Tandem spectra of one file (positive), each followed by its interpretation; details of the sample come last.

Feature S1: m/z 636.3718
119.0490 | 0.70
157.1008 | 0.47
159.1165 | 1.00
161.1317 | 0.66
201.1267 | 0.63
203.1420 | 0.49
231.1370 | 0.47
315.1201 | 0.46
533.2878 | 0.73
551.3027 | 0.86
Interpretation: Small ions: 161.1317 C12H17+, 159.1165 C12H15+, 157.1008 C12H13+. Observed at 597 s.

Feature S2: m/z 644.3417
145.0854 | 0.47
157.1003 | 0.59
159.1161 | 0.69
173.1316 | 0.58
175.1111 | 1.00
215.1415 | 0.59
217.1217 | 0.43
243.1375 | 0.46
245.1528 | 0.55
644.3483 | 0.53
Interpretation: Small ions: 173.1316 C13H17+, 159.1161 C12H15+, 157.1003 C12H13+, 145.0854 C7H13O3+. Observed at 598 s.

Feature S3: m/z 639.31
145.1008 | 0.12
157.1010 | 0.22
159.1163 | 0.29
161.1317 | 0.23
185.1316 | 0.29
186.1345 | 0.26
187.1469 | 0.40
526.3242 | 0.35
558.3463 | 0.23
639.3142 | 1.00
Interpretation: Small ions: 161.1317 C12H17+, 159.1163 C12H15+, 157.1010 C12H13+, 145.1008 C11H13+. Observed at 598 s.

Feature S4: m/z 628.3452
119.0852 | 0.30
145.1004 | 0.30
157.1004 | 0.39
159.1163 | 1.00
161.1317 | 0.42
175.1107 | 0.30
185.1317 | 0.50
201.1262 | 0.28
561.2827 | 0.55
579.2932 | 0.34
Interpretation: Small ions: 161.1317 C12H17+, 159.1163 C12H15+, 157.1004 C12H13+, 145.1004 C11H13+, 119.0852 C9H11+. Observed at 601 s.

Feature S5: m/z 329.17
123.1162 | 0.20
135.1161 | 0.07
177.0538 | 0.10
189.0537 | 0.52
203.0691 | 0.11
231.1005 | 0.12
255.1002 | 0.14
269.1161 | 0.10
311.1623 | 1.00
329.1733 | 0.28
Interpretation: Small ions: 135.1161 C10H15+, 123.1162 C9H15+. Observed at 602 s.

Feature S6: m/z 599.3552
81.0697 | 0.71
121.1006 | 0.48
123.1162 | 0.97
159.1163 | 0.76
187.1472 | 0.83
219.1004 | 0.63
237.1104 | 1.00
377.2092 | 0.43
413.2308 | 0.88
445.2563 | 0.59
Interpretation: Small ions: 159.1163 C12H15+, 123.1162 C9H15+, 121.1006 C9H13+, 81.0697 C6H9+. Observed at 603 s.

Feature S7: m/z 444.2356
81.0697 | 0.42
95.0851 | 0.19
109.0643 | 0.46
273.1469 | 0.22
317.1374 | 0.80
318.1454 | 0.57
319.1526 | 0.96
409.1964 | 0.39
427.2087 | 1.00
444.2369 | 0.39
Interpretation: Small ions: 109.0643 C7H9O+, 95.0851 C7H11+, 81.0697 C6H9+. Observed at 604 s.

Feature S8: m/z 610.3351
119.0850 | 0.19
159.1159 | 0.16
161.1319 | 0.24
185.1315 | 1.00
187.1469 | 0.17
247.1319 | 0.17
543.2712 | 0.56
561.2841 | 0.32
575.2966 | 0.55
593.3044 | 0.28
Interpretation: Small ions: 161.1319 C12H17+, 159.1159 C12H15+, 119.0850 C9H11+. Observed at 606 s.

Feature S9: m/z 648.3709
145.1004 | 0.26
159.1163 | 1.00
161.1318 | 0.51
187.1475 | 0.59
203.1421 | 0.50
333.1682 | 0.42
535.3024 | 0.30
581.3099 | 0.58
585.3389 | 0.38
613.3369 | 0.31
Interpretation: Small ions: 161.1318 C12H17+, 159.1163 C12H15+, 145.1004 C11H13+. Observed at 606 s.

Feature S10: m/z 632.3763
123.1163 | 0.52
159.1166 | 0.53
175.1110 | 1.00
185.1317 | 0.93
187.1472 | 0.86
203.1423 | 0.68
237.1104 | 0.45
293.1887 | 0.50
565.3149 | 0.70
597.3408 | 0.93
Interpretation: Small ions: 159.1166 C12H15+, 123.1163 C9H15+. Observed at 607 s.

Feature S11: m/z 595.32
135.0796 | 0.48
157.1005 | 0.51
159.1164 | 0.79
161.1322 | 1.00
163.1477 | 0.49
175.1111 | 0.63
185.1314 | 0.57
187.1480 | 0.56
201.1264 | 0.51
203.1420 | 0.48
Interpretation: Small ions: 163.1477 C12H19+, 161.1322 C12H17+, 159.1164 C12H15+, 157.1005 C12H13+. Observed at 608 s.

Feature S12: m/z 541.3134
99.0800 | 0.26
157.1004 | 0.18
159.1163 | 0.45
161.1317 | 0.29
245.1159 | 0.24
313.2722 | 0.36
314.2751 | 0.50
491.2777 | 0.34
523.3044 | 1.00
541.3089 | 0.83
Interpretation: Small ions: 161.1317 C12H17+, 159.1163 C12H15+, 157.1004 C12H13+, 99.0800 C6H11O+. Observed at 609 s.

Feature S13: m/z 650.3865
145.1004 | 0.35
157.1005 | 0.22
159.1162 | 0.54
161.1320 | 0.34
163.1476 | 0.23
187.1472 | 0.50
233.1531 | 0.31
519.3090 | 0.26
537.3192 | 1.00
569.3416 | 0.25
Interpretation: Small ions: 163.1476 C12H19+, 161.1320 C12H17+, 159.1162 C12H15+, 157.1005 C12H13+, 145.1004 C11H13+. Observed at 611 s.

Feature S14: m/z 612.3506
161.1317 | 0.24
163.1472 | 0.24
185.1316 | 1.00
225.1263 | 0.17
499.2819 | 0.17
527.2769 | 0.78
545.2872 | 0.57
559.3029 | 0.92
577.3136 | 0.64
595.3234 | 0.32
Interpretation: Small ions: 163.1472 C12H19+, 161.1317 C12H17+. Observed at 613 s.

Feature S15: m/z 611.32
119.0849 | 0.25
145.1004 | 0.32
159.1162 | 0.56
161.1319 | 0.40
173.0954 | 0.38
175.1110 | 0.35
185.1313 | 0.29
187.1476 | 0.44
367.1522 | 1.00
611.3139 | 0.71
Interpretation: Small ions: 161.1319 C12H17+, 159.1162 C12H15+, 145.1004 C11H13+, 119.0849 C9H11+. Observed at 614 s.

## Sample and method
Source given for the study: environmental samples
Instrument: Q Exactive
Preparation in this study: Soil water solid phase extraction (PPL), eluted with methanol; reverse phase C18 LC-MS/MS, Q Exactive, positive electrospray.
Sample: extract: solid phase extraction (PPL), methanol; setting: Amazon rain-forest soil; material: soil dissolved organic matter; method: C18 reverse phase, positive mode, Q Exactive
Dataset: Soil DOM
